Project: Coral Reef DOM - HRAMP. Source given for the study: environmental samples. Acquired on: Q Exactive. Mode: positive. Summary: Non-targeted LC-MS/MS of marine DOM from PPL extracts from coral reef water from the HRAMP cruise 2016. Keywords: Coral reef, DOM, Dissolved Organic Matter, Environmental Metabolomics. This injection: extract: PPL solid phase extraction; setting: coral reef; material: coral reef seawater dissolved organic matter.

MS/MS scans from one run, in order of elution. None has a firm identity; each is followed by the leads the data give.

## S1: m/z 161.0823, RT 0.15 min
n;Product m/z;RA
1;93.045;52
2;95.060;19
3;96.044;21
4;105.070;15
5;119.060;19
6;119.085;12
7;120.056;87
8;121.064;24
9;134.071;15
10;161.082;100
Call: By mass alone: 134.071 C7H8N3+, 120.056 C6H6N3+, 119.085 C9H11+, 119.060 C7H7N2+, 105.070 C8H9+, 96.044 C5H6NO+, 93.045 C5H5N2+.

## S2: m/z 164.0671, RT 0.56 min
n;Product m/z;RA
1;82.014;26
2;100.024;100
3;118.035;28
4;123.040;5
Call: Reads as magnesium adduct ion (MgC6H10N3O+).

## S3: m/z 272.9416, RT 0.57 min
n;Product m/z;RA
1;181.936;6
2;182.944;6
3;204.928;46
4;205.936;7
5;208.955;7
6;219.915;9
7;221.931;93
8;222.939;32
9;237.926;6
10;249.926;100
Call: Reads as inorganic or metal-containing ion.

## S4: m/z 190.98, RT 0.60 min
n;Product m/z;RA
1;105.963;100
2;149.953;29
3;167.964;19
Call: Reads as inorganic or metal-containing ion.

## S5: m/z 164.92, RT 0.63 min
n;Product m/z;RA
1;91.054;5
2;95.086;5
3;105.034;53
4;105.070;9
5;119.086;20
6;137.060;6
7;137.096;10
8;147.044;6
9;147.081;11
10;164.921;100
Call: Unassigned.

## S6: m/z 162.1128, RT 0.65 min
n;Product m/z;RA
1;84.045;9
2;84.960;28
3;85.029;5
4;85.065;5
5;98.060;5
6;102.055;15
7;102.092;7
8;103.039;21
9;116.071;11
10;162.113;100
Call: By mass alone: 116.071 C5H10NO2+, 103.039 C4H7O3+, 102.092 C5H12NO+, 102.055 C4H8NO2+, 85.065 C5H9O+.

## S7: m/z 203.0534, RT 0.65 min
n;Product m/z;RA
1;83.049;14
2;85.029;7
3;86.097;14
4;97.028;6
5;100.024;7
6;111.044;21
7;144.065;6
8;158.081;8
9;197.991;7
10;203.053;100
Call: By mass alone: 111.044 C6H7O2+, 97.028 C5H5O2+, 85.029 C4H5O2+, 83.049 C5H7O+.

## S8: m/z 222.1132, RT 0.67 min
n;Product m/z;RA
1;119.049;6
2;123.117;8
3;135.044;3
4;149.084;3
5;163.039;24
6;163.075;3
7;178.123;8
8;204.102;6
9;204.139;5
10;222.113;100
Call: By mass alone: 123.117 C9H15+.

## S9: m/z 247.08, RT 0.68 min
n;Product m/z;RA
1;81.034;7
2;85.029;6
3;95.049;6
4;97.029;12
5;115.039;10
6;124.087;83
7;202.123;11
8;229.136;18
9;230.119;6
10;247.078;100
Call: By mass alone: 124.087 C6H10N3+, 115.039 C5H7O3+, 97.029 C5H5O2+, 95.049 C6H7O+, 85.029 C4H5O2+, 81.034 C5H5O+.

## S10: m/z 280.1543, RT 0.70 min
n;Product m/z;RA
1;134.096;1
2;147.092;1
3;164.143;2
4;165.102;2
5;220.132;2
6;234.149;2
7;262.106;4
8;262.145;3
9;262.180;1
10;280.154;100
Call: By mass alone: 164.143 C11H18N+, 147.092 C9H11N2+, 134.096 C9H12N+.

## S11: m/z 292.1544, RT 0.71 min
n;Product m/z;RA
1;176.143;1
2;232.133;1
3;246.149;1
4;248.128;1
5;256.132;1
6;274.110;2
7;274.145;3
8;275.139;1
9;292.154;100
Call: Unassigned.

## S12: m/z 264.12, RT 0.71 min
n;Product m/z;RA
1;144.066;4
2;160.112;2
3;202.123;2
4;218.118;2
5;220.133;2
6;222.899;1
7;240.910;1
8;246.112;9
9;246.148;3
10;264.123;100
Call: By mass alone: 144.066 C6H10NO3+.

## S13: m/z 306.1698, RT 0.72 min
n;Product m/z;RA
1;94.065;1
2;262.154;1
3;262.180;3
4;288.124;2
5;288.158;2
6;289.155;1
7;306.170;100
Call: By mass alone: 94.065 C6H8N+.

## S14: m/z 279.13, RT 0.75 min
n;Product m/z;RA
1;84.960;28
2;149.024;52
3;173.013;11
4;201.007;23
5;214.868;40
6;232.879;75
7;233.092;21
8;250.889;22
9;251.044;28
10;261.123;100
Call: Unassigned.

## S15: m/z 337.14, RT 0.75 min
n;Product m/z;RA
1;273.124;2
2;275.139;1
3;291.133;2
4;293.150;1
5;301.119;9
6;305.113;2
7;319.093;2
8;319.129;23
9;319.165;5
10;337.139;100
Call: No annotation.

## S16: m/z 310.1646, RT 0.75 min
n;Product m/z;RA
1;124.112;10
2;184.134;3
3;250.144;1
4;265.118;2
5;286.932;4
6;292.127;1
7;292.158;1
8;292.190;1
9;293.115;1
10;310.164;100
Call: By mass alone: 124.112 C8H14N+.

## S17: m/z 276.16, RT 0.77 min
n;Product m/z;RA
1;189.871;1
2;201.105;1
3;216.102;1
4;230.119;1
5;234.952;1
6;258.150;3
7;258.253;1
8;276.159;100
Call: Unknown.

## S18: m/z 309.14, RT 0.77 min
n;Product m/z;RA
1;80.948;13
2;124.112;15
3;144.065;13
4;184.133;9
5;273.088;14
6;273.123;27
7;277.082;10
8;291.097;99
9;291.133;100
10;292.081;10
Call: By mass alone: 144.065 C6H10NO3+, 124.112 C8H14N+.

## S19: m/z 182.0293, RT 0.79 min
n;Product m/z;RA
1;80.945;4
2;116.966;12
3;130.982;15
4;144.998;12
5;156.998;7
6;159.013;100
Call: Reads as inorganic or metal-containing ion. A better scan would help confirm this.

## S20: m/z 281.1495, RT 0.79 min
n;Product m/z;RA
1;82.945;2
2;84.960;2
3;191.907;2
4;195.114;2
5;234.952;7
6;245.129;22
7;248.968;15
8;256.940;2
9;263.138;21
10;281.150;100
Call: No confident match or formula.

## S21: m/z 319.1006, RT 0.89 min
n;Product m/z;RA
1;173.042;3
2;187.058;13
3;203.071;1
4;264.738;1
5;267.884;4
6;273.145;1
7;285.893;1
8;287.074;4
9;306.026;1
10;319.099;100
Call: Unknown.

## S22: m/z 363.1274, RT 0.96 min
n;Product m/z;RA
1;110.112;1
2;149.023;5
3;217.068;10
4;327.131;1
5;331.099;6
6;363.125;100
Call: Unassigned.

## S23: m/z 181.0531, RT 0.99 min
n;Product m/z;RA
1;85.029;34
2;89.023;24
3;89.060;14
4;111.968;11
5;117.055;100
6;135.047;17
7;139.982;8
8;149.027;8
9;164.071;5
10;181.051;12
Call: By mass alone: 117.055 C5H9O3+, 89.060 C4H9O2+, 89.023 C3H5O3+.

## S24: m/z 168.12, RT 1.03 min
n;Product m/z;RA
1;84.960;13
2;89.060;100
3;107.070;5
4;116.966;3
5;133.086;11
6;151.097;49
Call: Unknown.

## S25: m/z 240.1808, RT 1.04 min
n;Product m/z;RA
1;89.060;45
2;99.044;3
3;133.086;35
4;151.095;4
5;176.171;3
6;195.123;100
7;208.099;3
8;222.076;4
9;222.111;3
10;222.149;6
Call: No confident match or formula.

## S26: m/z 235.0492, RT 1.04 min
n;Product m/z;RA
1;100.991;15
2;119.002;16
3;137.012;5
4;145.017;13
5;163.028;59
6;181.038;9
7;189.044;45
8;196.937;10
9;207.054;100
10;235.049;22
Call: Reads as metal adduct ion.

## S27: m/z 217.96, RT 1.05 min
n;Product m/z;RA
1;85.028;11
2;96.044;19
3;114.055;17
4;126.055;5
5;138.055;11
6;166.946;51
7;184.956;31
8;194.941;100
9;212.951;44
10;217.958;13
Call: Reads as inorganic or metal-containing ion.

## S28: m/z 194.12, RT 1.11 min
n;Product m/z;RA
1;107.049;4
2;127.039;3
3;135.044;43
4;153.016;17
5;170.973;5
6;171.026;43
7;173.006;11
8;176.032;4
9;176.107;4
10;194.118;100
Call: No annotation.

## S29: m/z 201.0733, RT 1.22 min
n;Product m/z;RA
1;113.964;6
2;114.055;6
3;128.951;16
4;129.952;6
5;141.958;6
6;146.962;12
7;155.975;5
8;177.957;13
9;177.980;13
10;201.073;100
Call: Not annotated.

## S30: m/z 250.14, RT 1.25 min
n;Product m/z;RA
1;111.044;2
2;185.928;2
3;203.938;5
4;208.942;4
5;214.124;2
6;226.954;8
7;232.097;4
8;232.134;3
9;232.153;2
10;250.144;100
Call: By mass alone: 111.044 C6H7O2+.
